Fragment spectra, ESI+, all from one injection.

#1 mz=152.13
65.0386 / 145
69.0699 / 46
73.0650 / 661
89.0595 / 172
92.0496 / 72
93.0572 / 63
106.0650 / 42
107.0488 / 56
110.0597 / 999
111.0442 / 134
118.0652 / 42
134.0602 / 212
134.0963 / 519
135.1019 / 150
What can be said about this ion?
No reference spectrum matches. Formula: undetermined. Eluted at 4.4 min.

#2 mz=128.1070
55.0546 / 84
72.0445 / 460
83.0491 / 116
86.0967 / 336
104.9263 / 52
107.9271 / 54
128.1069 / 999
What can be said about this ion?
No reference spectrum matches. Formula: undetermined. Fragments with one fitting formula: 86.0967 C5H12N+, 83.0491 C5H7O+, 72.0445 C3H6NO+, 55.0546 C4H7+. Often a marker: 86.0967 (leucine or isoleucine immonium); isomers are possible. Eluted at 4.4 min.

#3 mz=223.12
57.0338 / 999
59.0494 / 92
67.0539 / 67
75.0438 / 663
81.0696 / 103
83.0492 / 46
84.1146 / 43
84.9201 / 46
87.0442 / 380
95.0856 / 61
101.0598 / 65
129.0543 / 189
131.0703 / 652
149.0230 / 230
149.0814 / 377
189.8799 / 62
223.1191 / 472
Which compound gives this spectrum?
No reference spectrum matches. Formula: undetermined. Fragments with one fitting formula: 101.0598 C5H9O2+, 95.0856 C7H11+, 87.0442 C4H7O2+, 81.0696 C6H9+, 75.0438 C3H7O2+, 67.0539 C5H7+, 59.0494 C3H7O+, 57.0338 C3H5O+. Eluted at 7.1 min.

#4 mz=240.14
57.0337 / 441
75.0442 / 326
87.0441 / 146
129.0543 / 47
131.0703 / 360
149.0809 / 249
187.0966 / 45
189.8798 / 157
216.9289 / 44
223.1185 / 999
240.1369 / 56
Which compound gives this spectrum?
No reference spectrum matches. Formula: undetermined. Fragments with one fitting formula: 57.0337 C3H5O+. Eluted at 7.1 min.

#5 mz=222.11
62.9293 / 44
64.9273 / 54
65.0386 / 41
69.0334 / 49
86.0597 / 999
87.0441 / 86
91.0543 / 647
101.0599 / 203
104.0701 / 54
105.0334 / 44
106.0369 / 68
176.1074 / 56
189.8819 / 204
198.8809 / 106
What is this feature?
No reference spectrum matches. Formula: undetermined. Fragments with one fitting formula: 104.0701 C4H10NO2+, 101.0599 C5H9O2+, 87.0441 C4H7O2+, 86.0597 C4H8NO+. Eluted at 4.6 min.

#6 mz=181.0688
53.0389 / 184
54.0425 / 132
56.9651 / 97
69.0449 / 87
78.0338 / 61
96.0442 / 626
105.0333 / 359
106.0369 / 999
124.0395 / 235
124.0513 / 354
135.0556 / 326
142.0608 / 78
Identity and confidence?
The ion is C9H10NO3+. The selected precursor is its M+1 isotope peak. (p = 0.98). Eluted at 5.3 min.

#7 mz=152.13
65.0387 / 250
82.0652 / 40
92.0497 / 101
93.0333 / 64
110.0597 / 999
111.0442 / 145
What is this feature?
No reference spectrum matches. Formula: undetermined. Eluted at 4.9 min.

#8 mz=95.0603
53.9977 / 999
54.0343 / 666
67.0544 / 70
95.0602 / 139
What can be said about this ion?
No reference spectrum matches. Formula: undetermined. Fragments with one fitting formula: 67.0544 C5H7+, 54.0343 C3H4N+. Eluted at 4.5 min.

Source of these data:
Organism or sample type: Homo sapiens
MS platform: Q Exactive
Study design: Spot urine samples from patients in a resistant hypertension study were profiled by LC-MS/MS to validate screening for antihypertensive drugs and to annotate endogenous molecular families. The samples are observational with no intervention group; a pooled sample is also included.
Smoking: NonSmoker
Material: urine
Extract: chloroform/methanol/water (1:3:1)
Method: pHILIC, Q Exactive, positive mode MS/MS
Clinical group: resistant hypertension patients
Title: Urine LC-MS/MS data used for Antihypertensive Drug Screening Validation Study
